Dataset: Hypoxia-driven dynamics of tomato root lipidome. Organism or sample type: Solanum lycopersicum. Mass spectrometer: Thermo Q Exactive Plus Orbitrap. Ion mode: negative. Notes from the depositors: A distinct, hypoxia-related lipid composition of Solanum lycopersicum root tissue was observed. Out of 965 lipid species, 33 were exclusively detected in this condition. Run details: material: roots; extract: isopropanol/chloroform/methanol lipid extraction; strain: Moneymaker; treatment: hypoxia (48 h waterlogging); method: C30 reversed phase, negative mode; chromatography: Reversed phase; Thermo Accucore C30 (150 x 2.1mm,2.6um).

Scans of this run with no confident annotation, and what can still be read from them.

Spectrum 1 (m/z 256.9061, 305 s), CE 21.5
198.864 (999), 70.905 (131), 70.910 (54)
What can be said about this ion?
Reads as inorganic or metal-containing ion. This scan alone may not settle the call. Confidence 0.78.

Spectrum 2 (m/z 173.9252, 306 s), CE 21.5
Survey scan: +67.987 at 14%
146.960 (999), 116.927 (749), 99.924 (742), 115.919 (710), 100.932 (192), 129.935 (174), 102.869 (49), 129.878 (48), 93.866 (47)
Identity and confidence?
Reads as inorganic or metal-containing ion. Confidence 0.80.

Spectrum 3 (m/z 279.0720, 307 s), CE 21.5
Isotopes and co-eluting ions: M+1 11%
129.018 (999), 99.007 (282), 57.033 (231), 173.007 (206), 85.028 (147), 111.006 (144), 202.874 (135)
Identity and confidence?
Composition C10H15O9-; not identified further. Some main peaks are unassigned, so the spectrum may be mixed.
